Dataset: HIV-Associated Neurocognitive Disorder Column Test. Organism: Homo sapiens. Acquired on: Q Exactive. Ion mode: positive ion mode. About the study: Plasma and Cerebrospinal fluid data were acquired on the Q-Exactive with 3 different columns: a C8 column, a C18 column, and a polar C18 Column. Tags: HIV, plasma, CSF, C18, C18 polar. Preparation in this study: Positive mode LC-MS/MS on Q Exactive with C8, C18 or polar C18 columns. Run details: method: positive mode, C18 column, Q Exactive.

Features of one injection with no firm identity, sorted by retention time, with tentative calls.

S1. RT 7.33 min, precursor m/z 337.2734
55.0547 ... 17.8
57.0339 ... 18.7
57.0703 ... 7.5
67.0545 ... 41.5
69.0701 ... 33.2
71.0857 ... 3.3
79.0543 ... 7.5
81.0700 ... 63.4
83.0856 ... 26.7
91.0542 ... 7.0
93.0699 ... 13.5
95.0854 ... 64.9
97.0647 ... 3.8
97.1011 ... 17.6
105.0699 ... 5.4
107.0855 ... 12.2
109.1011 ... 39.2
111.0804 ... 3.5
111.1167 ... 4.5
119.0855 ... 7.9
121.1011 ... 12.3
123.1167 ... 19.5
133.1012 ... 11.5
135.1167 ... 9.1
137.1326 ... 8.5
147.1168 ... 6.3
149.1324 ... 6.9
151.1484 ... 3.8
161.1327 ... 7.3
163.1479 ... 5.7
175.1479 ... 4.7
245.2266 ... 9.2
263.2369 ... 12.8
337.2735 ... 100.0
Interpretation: Probably MG 18:2, C21H38O4, as [M+H-H2O]+.
Peak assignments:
  337.2735 precursor
  263.2369 C18H31O+ (loss of C3H6O2)
  245.2266 C18H29+ (loss of C3H8O3)
  175.1479 C13H19+
  163.1479 C12H19+
  161.1327 C12H17+
  151.1484 C11H19+
  149.1324 C11H17+
  147.1168 C11H15+
  137.1326 C10H17+
  135.1167 C10H15+
  133.1012 C10H13+
  123.1167 C9H15+
  121.1011 C9H13+
  119.0855 C9H11+
  111.1167 C8H15+
  111.0804 C7H11O+
  109.1011 C8H13+
  107.0855 C8H11+
  105.0699 C8H9+
  97.1011 C7H13+
  97.0647 C6H9O+
  95.0854 C7H11+
  93.0699 C7H9+
  91.0542 C7H7+
  83.0856 C6H11+
  81.0700 C6H9+
  79.0543 C6H7+
  71.0857 C5H11+
  69.0701 C5H9+
  67.0545 C5H7+
  57.0703 C4H9+
  57.0339 C3H5O+
  55.0547 C4H7+

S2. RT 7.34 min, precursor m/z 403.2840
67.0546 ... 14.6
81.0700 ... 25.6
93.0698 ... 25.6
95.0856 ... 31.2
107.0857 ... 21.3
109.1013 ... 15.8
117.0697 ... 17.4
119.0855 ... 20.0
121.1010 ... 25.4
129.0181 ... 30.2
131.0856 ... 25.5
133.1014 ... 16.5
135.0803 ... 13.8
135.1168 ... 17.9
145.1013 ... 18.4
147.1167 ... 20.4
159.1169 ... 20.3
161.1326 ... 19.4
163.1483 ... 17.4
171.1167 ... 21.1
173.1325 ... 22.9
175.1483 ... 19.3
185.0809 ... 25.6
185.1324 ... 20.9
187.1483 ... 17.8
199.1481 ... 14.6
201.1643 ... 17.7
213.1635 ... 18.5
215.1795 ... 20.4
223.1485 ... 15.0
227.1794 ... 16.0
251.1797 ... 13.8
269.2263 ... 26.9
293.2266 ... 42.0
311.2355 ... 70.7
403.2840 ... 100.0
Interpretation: The ion is C25H39O4+.
Peak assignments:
  403.2840 precursor
  293.2266 C22H29+
  269.2263 C20H29+
  227.1794 C17H23+
  215.1795 C16H23+
  213.1635 C16H21+
  201.1643 C15H21+
  199.1481 C15H19+
  187.1483 C14H19+
  185.1324 C14H17+
  185.0809 C9H13O4+
  175.1483 C13H19+
  173.1325 C13H17+
  171.1167 C13H15+
  163.1483 C12H19+
  161.1326 C12H17+
  159.1169 C12H15+
  147.1167 C11H15+
  145.1013 C11H13+
  135.1168 C10H15+
  135.0803 C9H11O+
  133.1014 C10H13+
  131.0856 C10H11+
  129.0181 C5H5O4+
  121.1010 C9H13+
  119.0855 C9H11+
  117.0697 C9H9+
  109.1013 C8H13+
  107.0857 C8H11+
  95.0856 C7H11+
  93.0698 C7H9+
  81.0700 C6H9+
  67.0546 C5H7+

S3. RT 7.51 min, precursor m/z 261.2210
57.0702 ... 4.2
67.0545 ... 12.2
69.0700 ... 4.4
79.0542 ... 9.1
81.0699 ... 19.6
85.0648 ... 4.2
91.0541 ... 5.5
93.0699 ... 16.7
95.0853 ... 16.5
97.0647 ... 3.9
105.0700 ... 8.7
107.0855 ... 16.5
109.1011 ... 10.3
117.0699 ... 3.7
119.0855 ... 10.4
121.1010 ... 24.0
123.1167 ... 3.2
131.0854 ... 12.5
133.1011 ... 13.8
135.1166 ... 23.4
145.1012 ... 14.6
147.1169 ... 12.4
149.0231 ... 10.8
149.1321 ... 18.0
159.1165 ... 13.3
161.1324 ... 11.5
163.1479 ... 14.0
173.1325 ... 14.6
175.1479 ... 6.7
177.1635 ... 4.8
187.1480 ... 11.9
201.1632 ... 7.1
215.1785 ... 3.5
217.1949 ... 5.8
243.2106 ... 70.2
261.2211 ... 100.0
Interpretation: A weak lead: FA 18:3, C18H30O2, [M+H-H2O]+.
Peak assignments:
  261.2211 precursor
  243.2106 C18H27+ (loss of H2O)
  217.1949 C16H25+ (loss of C2H4O)
  215.1785 C16H23+ (loss of C2H6O)
  201.1632 C15H21+ (loss of C3H8O)
  187.1480 C14H19+ (loss of C4H10O)
  177.1635 C13H21+ (loss of C5H8O)
  175.1479 C13H19+ (loss of C5H10O)
  173.1325 C13H17+ (loss of C5H12O)
  163.1479 C12H19+ (loss of C6H10O)
  161.1324 C12H17+
  159.1165 C12H15+
  149.1321 C11H17+
  147.1169 C11H15+
  145.1012 C11H13+
  135.1166 C10H15+
  133.1011 C10H13+
  131.0854 C10H11+
  123.1167 C9H15+
  121.1010 C9H13+
  119.0855 C9H11+
  117.0699 C9H9+
  109.1011 C8H13+
  107.0855 C8H11+
  105.0700 C8H9+
  97.0647 C6H9O+
  95.0853 C7H11+
  93.0699 C7H9+
  91.0541 C7H7+
  85.0648 C5H9O+
  81.0699 C6H9+
  79.0542 C6H7+
  69.0700 C5H9+
  67.0545 C5H7+
  57.0702 C4H9+

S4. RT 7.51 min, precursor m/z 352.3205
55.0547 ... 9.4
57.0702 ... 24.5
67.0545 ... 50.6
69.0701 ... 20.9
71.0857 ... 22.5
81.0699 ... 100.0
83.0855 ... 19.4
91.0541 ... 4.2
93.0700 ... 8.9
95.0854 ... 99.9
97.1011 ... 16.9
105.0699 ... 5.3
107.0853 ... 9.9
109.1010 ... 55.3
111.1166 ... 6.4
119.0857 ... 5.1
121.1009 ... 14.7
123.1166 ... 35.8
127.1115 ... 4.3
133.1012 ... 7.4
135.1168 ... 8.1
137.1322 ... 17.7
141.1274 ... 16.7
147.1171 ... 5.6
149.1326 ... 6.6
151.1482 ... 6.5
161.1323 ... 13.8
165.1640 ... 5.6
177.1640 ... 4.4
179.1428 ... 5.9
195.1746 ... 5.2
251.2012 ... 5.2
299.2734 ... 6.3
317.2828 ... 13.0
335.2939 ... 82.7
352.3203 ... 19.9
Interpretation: A weak lead: FA 22:3, C22H38O2, [M+NH4]+.
Peak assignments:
  352.3203 precursor
  335.2939 C22H39O2+ (loss of NH3)
  317.2828 C22H37O+ (loss of H2O + NH3)
  299.2734 C22H35+ (loss of 2 H2O + NH3)
  251.2012 C16H27O2+
  195.1746 C13H23O+
  179.1428 C12H19O+
  177.1640 C13H21+
  165.1640 C12H21+
  161.1323 C12H17+
  151.1482 C11H19+
  149.1326 C11H17+
  147.1171 C11H15+
  141.1274 C9H17O+
  137.1322 C10H17+
  135.1168 C10H15+
  133.1012 C10H13+
  127.1115 C8H15O+
  123.1166 C9H15+
  121.1009 C9H13+
  119.0857 C9H11+
  111.1166 C8H15+
  109.1010 C8H13+
  107.0853 C8H11+
  105.0699 C8H9+
  97.1011 C7H13+
  95.0854 C7H11+
  93.0700 C7H9+
  91.0541 C7H7+
  83.0855 C6H11+
  81.0699 C6H9+
  71.0857 C5H11+
  69.0701 C5H9+
  67.0545 C5H7+
  57.0702 C4H9+
  55.0547 C4H7+

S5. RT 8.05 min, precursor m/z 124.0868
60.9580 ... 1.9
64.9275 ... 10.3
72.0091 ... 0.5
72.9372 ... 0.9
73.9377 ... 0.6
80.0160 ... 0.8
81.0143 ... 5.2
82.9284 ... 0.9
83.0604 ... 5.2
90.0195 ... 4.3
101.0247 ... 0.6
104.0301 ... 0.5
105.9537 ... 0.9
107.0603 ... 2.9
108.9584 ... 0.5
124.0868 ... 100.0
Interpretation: The ion is C6H10N3+.

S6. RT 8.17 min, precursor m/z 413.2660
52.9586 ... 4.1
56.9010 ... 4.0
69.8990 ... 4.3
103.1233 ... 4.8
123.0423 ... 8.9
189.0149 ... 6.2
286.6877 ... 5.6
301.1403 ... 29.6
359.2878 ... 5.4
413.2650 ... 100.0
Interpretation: Tentatively Dioctyl Phthalate, CCCCCCCCOC(=O)c1ccccc1C(=O)OCCCCCCCC or a related isomer (C24H38O4, [M+Na]+). Likely class: Benzene and substituted derivatives.
Peak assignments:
  413.2650 precursor
  301.1403 C16H22NaO4+
  189.0149 C8H6NaO4+
  123.0423 C5H8NaO2+
Structure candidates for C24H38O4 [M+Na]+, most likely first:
  Dioctyl Phthalate, CCCCCCCCOC(=O)c1ccccc1C(=O)OCCCCCCCC, p=55%
  Diisooctyl phthalate, CC(C)CCCCCOC(=O)c1ccccc1C(=O)OCCCCCC(C)C, p=4%
  none of these, p=41%

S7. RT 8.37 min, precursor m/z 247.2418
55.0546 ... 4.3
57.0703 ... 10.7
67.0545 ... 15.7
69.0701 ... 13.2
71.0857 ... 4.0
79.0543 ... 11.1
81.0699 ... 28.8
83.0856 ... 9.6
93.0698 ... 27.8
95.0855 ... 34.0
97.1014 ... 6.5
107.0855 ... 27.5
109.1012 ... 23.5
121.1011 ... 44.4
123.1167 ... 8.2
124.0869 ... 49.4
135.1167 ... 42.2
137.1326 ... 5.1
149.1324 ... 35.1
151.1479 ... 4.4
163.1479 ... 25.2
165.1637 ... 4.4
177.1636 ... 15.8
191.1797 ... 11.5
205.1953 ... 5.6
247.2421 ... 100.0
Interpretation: The ion is C18H31+.
Peak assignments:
  247.2421 precursor
  205.1953 C15H25+ (loss of C3H6)
  191.1797 C14H23+ (loss of C4H8)
  177.1636 C13H21+ (loss of C5H10)
  165.1637 C12H21+ (loss of C6H10)
  163.1479 C12H19+ (loss of C6H12)
  151.1479 C11H19+ (loss of C7H12)
  149.1324 C11H17+ (loss of C7H14)
  137.1326 C10H17+
  135.1167 C10H15+
  123.1167 C9H15+
  121.1011 C9H13+
  109.1012 C8H13+
  107.0855 C8H11+
  97.1014 C7H13+
  95.0855 C7H11+
  93.0698 C7H9+
  83.0856 C6H11+
  81.0699 C6H9+
  79.0543 C6H7+
  71.0857 C5H11+
  69.0701 C5H9+
  67.0545 C5H7+
  57.0703 C4H9+
  55.0546 C4H7+

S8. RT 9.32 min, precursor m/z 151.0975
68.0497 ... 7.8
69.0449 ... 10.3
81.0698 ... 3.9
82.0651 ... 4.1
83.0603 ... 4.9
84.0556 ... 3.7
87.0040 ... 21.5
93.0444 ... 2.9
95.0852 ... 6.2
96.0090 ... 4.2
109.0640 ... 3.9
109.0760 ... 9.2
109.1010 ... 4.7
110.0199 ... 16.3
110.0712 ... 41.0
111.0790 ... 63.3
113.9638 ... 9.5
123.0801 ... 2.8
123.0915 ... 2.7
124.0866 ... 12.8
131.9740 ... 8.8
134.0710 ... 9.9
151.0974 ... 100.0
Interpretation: Best ion formula, uncertain: C7H11N4+.
Peak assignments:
  151.0974 precursor
  134.0710 C7H8N3+ (loss of NH3)
  124.0866 C6H10N3+ (loss of HCN)
  110.0712 C5H8N3+ (loss of C2H3N)
  109.0760 C6H9N2+ (loss of CH2N2)
  93.0444 C5H5N2+ (loss of C2H6N2)
  84.0556 C3H6N3+ (loss of C4H5N)
  83.0603 C4H7N2+ (loss of C3H4N2)
  82.0651 C5H8N+ (loss of C2H3N3)
  69.0449 C3H5N2+ (loss of C4H6N2)
  68.0497 C4H6N+ (loss of C3H5N3)
